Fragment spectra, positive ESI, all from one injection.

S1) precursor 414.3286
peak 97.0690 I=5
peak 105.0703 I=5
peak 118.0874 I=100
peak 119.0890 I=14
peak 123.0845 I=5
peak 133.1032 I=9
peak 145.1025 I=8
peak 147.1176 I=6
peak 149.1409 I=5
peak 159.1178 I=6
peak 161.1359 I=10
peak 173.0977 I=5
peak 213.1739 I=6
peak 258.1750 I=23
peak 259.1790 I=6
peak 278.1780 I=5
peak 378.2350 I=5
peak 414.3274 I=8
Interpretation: Fragments with one fitting formula: 159.1178 C12H15+, 147.1176 C11H15+, 105.0703 C8H9+. tR 308 s.

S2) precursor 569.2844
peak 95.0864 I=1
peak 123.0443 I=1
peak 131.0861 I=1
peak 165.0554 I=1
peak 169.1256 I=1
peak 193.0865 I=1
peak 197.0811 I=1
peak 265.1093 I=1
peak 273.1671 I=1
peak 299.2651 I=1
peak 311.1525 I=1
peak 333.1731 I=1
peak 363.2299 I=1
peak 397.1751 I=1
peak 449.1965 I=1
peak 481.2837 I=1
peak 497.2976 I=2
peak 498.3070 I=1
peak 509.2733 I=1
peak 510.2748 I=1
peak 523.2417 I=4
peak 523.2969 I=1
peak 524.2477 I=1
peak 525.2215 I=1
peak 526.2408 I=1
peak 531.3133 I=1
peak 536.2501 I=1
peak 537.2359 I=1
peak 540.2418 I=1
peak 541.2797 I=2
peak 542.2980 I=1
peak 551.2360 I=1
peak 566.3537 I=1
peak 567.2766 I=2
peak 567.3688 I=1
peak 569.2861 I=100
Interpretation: Losses from the precursor: C2H6O to 523.2417. Fragments with one fitting formula: 131.0861 C10H11+, 123.0443 C7H7O2+, 95.0864 C7H11+. tR 354 s.

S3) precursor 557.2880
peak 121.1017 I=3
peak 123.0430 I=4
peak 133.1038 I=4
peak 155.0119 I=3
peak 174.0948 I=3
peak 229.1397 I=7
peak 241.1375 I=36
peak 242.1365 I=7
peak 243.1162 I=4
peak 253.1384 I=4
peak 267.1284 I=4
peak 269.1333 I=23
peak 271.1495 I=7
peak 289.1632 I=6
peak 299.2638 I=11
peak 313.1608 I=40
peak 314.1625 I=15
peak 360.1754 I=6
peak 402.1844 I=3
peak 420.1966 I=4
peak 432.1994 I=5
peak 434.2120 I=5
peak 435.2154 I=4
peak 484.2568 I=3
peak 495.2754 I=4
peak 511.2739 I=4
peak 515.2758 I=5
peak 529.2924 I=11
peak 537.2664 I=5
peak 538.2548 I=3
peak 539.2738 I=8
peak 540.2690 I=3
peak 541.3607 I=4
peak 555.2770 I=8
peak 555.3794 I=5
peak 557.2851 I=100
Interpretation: Losses from the precursor: CO to 529.2924. Fragments with one fitting formula: 121.1017 C9H13+. tR 356 s.

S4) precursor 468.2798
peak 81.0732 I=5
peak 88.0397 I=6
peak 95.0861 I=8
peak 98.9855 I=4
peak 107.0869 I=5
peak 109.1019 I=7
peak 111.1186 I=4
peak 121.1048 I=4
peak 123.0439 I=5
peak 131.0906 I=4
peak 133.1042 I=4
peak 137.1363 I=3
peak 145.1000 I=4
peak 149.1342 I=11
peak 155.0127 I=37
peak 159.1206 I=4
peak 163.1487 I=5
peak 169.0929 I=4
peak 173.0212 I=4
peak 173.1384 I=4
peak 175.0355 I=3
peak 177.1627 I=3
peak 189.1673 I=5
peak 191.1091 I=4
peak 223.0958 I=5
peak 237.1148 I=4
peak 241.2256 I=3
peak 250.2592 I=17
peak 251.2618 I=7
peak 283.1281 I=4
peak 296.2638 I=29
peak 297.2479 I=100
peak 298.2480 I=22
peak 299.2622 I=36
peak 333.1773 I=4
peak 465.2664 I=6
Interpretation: Fragments with one fitting formula: 109.1019 C8H13+, 95.0861 C7H11+, 88.0397 C3H6NO2+. tR 371 s.

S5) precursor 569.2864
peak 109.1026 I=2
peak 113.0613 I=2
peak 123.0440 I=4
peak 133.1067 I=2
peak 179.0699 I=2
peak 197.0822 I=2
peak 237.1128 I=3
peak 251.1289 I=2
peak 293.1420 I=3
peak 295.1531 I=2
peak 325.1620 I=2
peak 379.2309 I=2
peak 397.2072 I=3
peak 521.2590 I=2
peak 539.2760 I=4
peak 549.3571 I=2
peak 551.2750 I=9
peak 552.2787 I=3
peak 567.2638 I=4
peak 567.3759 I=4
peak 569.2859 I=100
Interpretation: Losses from the precursor: H2O to 551.2750, CH2O to 539.2760. tR 389 s.

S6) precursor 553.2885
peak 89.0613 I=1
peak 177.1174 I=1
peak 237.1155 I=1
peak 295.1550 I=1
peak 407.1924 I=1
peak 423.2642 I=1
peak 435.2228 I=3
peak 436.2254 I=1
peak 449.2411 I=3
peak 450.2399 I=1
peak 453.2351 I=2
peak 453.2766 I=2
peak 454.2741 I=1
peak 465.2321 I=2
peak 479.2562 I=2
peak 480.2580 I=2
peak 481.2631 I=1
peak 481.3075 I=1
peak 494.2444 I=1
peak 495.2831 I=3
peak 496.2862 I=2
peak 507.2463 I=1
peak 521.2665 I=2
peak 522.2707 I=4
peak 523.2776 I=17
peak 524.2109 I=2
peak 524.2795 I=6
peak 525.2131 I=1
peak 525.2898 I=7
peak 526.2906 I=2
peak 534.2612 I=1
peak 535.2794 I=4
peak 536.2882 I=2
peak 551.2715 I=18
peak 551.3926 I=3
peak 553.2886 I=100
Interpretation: Losses from the precursor: H2O to 535.2794, CH2O to 523.2776. tR 413 s.

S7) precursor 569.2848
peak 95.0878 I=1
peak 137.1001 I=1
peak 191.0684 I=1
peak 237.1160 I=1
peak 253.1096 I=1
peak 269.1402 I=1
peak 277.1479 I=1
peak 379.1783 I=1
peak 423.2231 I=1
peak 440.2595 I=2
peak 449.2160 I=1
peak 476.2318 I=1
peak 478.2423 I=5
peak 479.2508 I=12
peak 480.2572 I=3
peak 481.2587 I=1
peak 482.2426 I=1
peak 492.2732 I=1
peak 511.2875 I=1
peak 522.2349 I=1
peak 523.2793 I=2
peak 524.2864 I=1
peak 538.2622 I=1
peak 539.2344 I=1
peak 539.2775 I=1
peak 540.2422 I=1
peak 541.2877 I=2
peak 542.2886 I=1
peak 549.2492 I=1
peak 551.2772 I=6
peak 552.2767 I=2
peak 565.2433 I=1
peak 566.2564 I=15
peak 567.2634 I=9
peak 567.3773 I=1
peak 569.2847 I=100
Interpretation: Losses from the precursor: H2O to 551.2772, CH2O2 to 523.2793. tR 427 s.

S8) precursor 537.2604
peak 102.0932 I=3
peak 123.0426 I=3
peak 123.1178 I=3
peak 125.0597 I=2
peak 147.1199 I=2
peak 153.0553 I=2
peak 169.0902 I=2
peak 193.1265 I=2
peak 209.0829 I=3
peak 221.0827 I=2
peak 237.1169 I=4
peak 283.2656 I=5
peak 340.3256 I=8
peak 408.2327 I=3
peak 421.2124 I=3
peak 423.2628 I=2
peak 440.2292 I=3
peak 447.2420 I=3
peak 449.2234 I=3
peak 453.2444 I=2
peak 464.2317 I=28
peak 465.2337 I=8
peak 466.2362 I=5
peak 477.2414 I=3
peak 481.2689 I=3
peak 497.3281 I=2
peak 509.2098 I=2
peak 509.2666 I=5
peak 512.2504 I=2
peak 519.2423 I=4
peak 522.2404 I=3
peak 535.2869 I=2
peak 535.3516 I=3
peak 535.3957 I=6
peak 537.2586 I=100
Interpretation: Losses from the precursor: CO to 509.2666. Fragments with one fitting formula: 153.0553 C8H9O3+, 123.1178 C9H15+. tR 449 s.

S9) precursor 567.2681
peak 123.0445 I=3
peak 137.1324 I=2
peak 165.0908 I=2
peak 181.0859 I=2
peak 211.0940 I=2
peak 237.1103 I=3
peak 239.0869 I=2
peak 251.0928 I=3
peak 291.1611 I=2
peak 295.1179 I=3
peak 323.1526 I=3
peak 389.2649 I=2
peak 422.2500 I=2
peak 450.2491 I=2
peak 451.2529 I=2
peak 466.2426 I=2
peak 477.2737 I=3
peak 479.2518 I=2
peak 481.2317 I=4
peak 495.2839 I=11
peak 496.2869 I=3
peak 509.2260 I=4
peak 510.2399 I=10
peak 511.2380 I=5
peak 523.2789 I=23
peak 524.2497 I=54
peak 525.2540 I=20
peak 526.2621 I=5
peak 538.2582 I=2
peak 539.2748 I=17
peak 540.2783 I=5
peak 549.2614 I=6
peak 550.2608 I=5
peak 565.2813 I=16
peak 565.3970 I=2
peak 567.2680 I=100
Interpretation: Losses from the precursor: CO to 539.2748, CO2 to 523.2789. Fragments with one fitting formula: 123.0445 C7H7O2+. tR 470 s.

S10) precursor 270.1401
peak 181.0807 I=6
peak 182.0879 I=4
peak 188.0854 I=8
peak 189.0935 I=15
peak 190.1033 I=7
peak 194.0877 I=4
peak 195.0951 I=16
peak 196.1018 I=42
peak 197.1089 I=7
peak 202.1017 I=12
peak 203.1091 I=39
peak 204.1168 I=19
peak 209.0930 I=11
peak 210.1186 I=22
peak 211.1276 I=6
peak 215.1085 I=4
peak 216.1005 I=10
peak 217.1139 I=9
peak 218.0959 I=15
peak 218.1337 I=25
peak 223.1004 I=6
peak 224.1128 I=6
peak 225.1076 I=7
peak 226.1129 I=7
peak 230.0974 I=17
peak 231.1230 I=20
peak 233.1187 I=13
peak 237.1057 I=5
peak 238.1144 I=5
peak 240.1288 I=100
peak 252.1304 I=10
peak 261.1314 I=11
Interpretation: Losses from the precursor: H2O to 252.1304, CH2O to 240.1288, C2H4O2 to 210.1186. tR 474 s.

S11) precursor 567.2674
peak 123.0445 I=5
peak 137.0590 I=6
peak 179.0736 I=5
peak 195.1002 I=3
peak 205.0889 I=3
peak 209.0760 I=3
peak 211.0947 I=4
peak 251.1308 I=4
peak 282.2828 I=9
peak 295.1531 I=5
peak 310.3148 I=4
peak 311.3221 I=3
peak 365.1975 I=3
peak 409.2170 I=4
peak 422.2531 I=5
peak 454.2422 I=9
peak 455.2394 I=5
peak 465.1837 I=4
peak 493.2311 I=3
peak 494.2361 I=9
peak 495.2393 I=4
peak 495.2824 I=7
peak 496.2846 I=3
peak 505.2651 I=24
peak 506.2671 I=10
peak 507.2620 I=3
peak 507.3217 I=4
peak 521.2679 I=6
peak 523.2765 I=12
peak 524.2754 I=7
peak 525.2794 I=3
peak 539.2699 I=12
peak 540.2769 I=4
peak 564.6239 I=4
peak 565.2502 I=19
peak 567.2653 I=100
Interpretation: Losses from the precursor: CO2 to 523.2765. Fragments with one fitting formula: 123.0445 C7H7O2+. tR 509 s.

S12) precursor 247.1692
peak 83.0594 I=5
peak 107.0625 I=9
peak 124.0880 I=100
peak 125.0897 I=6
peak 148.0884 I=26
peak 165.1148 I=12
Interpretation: Ion formula probably C16H23O2+. tR 539 s.
Annotated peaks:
- m/z 148.0884 C10H12O+•

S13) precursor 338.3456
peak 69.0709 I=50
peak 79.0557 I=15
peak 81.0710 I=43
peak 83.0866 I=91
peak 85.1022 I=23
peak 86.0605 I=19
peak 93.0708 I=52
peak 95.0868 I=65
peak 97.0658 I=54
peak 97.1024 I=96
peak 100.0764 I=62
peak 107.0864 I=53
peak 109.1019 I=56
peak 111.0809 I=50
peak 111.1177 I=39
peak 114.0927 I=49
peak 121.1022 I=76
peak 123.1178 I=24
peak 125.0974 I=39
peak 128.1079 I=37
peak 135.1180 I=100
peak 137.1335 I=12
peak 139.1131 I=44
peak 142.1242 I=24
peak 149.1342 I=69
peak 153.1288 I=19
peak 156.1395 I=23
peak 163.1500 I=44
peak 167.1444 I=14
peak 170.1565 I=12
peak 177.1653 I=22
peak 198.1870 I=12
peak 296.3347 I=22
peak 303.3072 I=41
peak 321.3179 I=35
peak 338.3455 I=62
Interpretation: Losses from the precursor: C2H2O to 296.3347. Fragments with one fitting formula: 137.1335 C10H17+, 128.1079 C7H14NO+, 123.1178 C9H15+, 111.1177 C8H15+, 111.0809 C7H11O+, 109.1019 C8H13+, 107.0864 C8H11+, 100.0764 C5H10NO+, 86.0605 C4H8NO+. tR 547 s.

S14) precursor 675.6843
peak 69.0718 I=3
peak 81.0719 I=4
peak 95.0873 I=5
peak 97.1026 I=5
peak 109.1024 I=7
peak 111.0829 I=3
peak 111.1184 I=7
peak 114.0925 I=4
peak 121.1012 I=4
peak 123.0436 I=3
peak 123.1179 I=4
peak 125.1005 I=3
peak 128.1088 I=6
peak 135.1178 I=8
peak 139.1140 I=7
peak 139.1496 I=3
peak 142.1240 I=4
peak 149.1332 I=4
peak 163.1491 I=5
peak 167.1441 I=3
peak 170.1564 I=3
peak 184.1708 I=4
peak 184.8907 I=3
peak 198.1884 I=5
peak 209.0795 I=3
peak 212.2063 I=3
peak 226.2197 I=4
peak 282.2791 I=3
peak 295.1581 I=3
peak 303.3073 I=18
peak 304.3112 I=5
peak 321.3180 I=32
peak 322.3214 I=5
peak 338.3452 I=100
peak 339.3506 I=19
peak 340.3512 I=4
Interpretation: The ion at 338.3452 would be the monomer if this is a proton-bound dimer. Fragments with one fitting formula: 163.1491 C12H19+, 135.1178 C10H15+. tR 550 s.

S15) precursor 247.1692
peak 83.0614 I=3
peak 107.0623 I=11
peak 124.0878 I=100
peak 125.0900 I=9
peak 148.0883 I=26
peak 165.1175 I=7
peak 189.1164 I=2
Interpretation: Ion formula probably C16H23O2+. tR 571 s.
Annotated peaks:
- m/z 148.0883 C10H12O+•

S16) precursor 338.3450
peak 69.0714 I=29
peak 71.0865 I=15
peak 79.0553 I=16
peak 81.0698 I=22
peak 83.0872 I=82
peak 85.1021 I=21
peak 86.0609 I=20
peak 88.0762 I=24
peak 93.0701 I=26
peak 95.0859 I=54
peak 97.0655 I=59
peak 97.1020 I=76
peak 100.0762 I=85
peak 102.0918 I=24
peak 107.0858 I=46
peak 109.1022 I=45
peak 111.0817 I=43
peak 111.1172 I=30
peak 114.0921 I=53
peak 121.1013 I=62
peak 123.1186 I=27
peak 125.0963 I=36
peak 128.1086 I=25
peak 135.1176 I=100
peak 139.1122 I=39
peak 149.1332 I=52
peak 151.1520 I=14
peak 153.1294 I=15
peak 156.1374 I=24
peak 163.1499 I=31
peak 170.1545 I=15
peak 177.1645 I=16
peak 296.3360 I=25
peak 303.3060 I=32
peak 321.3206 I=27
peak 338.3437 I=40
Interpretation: Losses from the precursor: C2H2O to 296.3360. Fragments with one fitting formula: 135.1176 C10H15+, 125.0963 C8H13O+, 121.1013 C9H13+, 114.0921 C6H12NO+, 111.1172 C8H15+, 107.0858 C8H11+, 102.0918 C5H12NO+, 100.0762 C5H10NO+, 97.1020 C7H13+, 97.0655 C6H9O+, 95.0859 C7H11+, 93.0701 C7H9+, 88.0762 C4H10NO+, 86.0609 C4H8NO+, 81.0698 C6H9+. tR 581 s.

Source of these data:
Species: Ceratotherium simum simum
Acquired on: maXis
Preparation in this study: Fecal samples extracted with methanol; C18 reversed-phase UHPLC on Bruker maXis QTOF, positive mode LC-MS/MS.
This injection: method: C18 UHPLC, Bruker maXis QTOF, positive mode; material: feces; extract: methanol
Data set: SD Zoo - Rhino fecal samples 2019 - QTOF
